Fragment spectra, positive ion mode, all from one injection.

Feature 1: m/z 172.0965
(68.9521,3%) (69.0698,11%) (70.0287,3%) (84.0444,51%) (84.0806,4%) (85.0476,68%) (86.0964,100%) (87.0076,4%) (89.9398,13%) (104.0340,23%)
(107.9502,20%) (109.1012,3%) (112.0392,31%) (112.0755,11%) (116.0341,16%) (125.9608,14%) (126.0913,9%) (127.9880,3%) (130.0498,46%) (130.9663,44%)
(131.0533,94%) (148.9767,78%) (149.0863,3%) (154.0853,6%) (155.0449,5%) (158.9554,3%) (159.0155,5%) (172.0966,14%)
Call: Tentative composition C8H14NO3+. Possibly formed in the source. Some main peaks are unassigned, so the spectrum may be mixed. Eluted at 4.4 min.

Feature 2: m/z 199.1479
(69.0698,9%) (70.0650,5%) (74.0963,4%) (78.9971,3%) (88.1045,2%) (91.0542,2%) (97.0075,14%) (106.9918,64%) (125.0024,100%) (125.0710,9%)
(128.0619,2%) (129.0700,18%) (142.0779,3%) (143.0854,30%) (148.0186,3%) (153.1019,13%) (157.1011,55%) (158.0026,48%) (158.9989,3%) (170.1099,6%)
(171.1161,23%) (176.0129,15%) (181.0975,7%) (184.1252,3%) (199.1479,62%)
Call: Composition C15H19+; not identified further. This scan alone may not settle the call. Some main peaks are unassigned, so the spectrum may be mixed. Eluted at 4.2 min.

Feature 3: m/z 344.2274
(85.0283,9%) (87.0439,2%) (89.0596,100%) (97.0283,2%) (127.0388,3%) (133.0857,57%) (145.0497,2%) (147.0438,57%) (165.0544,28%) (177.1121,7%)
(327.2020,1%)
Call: Likely heptaethylene glycol, OCCOCCOCCOCCOCCOCCOCCO (C14H30O8, [M+NH4]+). Likely class: Organooxygen compounds. Estimated probability 0.85. Eluted at 3.7 min.
Peaks: m/z 85.0283 C4H5O2+; m/z 89.0596 C4H9O2+ (*CCOCCO); m/z 133.0857 C6H13O3+ (*CCOCCOCCO); m/z 147.0438 C9H7O2+; m/z 165.0544 C9H9O3+; m/z 177.1121 C8H17O4+ (*CCOCCOCCOCCO)
Ranked candidates for C14H30O8 [M+NH4]+: heptaethylene glycol, OCCOCCOCCOCCOCCOCCOCCO, p=85%; something else, p=15%

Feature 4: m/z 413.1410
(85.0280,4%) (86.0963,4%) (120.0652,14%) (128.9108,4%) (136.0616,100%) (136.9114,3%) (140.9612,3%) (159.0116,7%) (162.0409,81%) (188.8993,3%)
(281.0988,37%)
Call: Likely N6-Threonylcarbamoyladenosine, CC(O)C(NC(=O)Nc1ncnc2c1ncn2C1OC(CO)C(O)C1O)C(=O)O (C15H20N6O8, [M+H]+). Likely class: Purine nucleosides. Estimated probability 0.75. Eluted at 3.5 min.
Peaks: m/z 120.0652 C4H10NO3+ (*NC(C(=O)O)C(C)O); m/z 136.0616 C5H6N5+ protonated adenine; m/z 162.0409 C6H4N5O+; m/z 281.0988 C10H13N6O4+ (*n1cnc2c(NC(=O)NC(C(=O)O)C(C)O)ncnc21)
Ranked candidates for C15H20N6O8 [M+H]+: N6-Threonylcarbamoyladenosine, CC(O)C(NC(=O)Nc1ncnc2c1ncn2C1OC(CO)C(O)C1O)C(=O)O, p=75%; something else, p=25%

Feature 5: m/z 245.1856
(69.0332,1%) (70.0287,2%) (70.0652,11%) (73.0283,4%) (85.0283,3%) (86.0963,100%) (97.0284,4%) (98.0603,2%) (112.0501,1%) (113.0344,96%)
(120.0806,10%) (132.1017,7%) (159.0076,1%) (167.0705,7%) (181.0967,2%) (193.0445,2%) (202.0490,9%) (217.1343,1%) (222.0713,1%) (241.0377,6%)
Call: [M+H]+ of C12H24N2O3; a weak lead is Leucylleucine, CC(C)CC(N)C(=O)NC(CC(C)C)C(=O)O or something close to it. Likely class: Carboxylic acids and derivatives. Estimated probability 0.58. Eluted at 3.7 min.
Peaks: m/z 70.0652 C4H8N+; m/z 86.0963 C5H12N+; m/z 113.0344 C4H5N2O2+; m/z 120.0806 C8H10N+; m/z 132.1017 C6H14NO2+

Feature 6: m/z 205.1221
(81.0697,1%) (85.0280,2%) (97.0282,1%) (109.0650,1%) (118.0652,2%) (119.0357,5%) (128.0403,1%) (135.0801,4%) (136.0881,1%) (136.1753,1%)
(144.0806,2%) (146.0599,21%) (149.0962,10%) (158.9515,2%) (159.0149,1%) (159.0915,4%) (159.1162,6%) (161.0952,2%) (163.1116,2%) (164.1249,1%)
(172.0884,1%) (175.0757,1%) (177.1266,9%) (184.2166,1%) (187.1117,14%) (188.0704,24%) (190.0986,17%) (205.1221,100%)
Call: C13H17O2+; most likely C13H16O2 as [M+H]+. No structure assigned. Estimated probability 0.88. Eluted at 4.6 min.
Peaks: m/z 81.0697 C6H9+; m/z 85.0280 C4H5O2+; m/z 97.0282 C5H5O2+; m/z 109.0650 C7H9O+ loss of C6H8O; m/z 135.0801 C9H11O+ loss of C4H6O; m/z 149.0962 C10H13O+ loss of C3H4O; m/z 159.1162 C12H15+ loss of CH2O2; m/z 161.0952 C11H13O+ loss of C2H4O; m/z 163.1116 C11H15O+ loss of C2H2O; m/z 175.0757 C11H11O2+ loss of C2H6; m/z 177.1266 C12H17O+ loss of CO; m/z 187.1117 C13H15O+ loss of H2O; m/z 190.0986 C12H14O2+•; m/z 205.1221 C13H17O2+ (precursor)
Ranked candidates for C13H16O2 [M+H]+: 2,5,7,8-tetramethyl-2H-chromen-6-ol, Cc1c(C)c2c(c(C)c1O)C=CC(C)O2, p=14%; 6-methoxy-2,4,7-trimethyl-2,3-dihydroinden-1-one, COc1cc(C)c2c(c1C)C(=O)C(C)C2, p=5%; 5-methoxy-2,6,7-trimethyl-2,3-dihydroinden-1-one, COc1cc2c(c(C)c1C)C(=O)C(C)C2, p=5%; 8-hydroxy-3,5,7-trimethyl-3,4-dihydro-2H-naphthalen-1-one, Cc1cc(C)c2c(c1O)C(=O)CC(C)C2, p=4%; something else, p=72%

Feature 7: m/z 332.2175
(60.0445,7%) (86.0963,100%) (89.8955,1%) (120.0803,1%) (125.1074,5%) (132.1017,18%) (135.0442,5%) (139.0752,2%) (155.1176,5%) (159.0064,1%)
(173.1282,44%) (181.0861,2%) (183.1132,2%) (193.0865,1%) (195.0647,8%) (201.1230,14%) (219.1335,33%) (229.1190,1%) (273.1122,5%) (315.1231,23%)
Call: [M+H]+ of C15H29N3O5; a weak lead is Leu-Ser-Ile, CCC(C)C(NC(=O)C(CO)NC(=O)C(N)CC(C)C)C(=O)O or something close to it. Estimated probability 0.51. Eluted at 4.5 min.
Peaks: m/z 60.0445 C2H6NO+; m/z 86.0963 C5H12N+; m/z 125.1074 C7H13N2+; m/z 132.1017 C6H14NO2+; m/z 135.0442 C8H7O2+; m/z 155.1176 C8H15N2O+; m/z 173.1282 C8H17N2O2+; m/z 201.1230 C9H17N2O3+; m/z 219.1335 C9H19N2O4+
Ranked candidates for C15H29N3O5 [M+H]+: Ile-Ser-Ile, CCC(C)C(N)C(=O)NC(CO)C(=O)NC(C(=O)O)C(C)CC, p=11%; Leu-Ser-Leu, CC(C)CC(N)C(=O)NC(CO)C(=O)NC(CC(C)C)C(=O)O, p=6%; Ile-Ser-Leu, CCC(C)C(N)C(=O)NC(CO)C(=O)NC(CC(C)C)C(=O)O, p=4%; Leu-Ser-Ile, CCC(C)C(NC(=O)C(CO)NC(=O)C(N)CC(C)C)C(=O)O, p=4%; something else, p=75%

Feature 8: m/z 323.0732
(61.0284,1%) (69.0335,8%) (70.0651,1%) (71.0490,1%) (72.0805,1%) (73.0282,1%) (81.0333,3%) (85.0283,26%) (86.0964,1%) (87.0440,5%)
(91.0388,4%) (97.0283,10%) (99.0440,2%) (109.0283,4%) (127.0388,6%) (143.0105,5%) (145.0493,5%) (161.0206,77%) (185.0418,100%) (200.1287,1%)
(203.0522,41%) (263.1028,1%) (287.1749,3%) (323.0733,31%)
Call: [M+Na]+ of C13H16O8; a weak lead is Benzoic acid + 1O, O-Hex, O=C(O)c1ccccc1OC1OC(CO)C(O)C(O)C1O or something close to it. Likely class: Organooxygen compounds. Estimated probability 0.54. Eluted at 3.5 min.
Peaks: m/z 69.0335 C4H5O+; m/z 85.0283 C4H5O2+; m/z 87.0440 C4H7O2+; m/z 91.0388 C3H7O3+; m/z 97.0283 C5H5O2+; m/z 127.0388 C6H7O3+; m/z 143.0105 C7H4NaO2+; m/z 145.0493 C6H9O4+; m/z 161.0206 C7H6NaO3+; m/z 185.0418 C6H10NaO5+; m/z 203.0522 C6H12NaO6+; m/z 323.0733 C13H16NaO8+ (precursor)
Ranked candidates for C13H16O8 [M+Na]+: Benzoic acid + 1O, O-Hex, O=C(O)c1ccccc1OC1OC(CO)C(O)C(O)C1O, p=13%; glucosyl salicylate, O=C(OC1OC(CO)C(O)C(O)C1O)c1ccccc1O, p=6%; something else, p=81%

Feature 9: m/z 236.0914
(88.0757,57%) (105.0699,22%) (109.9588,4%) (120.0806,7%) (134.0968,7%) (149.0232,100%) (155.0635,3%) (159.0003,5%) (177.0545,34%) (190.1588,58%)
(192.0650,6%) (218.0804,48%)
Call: Tentatively 2-(morpholine-4-carbonyl)benzoic acid, O=C(O)c1ccccc1C(=O)N1CCOCC1 (C12H13NO4, [M+H]+). Estimated probability 0.62. Eluted at 4.5 min.
Peaks: m/z 88.0757 C4H10NO+; m/z 105.0699 C8H9+; m/z 120.0806 C8H10N+; m/z 134.0968 C9H12N+; m/z 149.0232 C8H5O3+ loss of C4H9NO; m/z 177.0545 C10H9O3+ loss of C2H5NO; m/z 192.0650 C10H10NO3+ loss of C2H4O; m/z 218.0804 C12H12NO3+ loss of H2O
Ranked candidates for C12H13NO4 [M+H]+: 2-(morpholine-4-carbonyl)benzoic acid, O=C(O)c1ccccc1C(=O)N1CCOCC1, p=62%; something else, p=38%

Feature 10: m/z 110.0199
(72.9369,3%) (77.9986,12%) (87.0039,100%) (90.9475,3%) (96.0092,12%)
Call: Probably not a sample metabolite as such: magnesium adduct ion, MgC2H4N3O+. Estimated probability 0.92. Eluted at 3.6 min.

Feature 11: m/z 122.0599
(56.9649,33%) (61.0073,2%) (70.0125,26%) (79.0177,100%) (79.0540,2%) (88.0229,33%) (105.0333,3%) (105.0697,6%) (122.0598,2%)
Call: Tentative composition C7H8NO+. This spectrum alone may not be enough to confirm it. Estimated probability 0.84. Eluted at 3.8 min.
Peaks: m/z 79.0177 C5H3O+ loss of C2H5N; m/z 122.0598 C7H8NO+ (precursor)

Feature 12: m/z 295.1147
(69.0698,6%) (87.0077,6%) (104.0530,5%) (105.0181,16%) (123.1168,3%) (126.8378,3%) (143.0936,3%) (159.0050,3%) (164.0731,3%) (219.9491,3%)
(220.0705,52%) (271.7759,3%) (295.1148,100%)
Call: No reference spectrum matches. Candidate ion formulas, none certain: C13H20NaO6+ (65% of fragment height). Small ions: 123.1168 C9H15+, 105.0181 C3H5O4+, 87.0077 C3H3O3+, 69.0698 C5H9+. Eluted at 4.3 min.

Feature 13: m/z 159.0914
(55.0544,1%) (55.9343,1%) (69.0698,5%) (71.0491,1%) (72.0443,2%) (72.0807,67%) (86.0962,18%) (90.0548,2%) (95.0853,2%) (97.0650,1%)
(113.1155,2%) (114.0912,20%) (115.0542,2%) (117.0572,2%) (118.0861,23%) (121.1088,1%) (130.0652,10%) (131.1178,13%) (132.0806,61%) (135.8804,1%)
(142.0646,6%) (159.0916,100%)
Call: Composition C10H11N2+; not identified further. Eluted at 3.2 min.

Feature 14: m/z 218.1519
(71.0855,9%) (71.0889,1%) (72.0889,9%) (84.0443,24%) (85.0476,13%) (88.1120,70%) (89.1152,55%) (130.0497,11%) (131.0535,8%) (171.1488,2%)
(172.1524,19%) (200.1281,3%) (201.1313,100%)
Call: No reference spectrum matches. No formula scored well. Small ions: 88.1120 C5H14N+, 84.0443 C4H6NO+, 71.0855 C5H11+. Eluted at 3.7 min.

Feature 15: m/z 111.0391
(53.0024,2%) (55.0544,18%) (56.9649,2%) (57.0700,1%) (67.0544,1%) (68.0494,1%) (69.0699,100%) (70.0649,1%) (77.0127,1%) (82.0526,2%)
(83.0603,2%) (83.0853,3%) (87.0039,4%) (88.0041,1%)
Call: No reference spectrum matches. No formula scored well. Eluted at 4.2 min.

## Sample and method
Species: Nicotiana benthamiana
Mass spectrometer: Q Exactive
Genotype: transient expression of CYP719A26
Data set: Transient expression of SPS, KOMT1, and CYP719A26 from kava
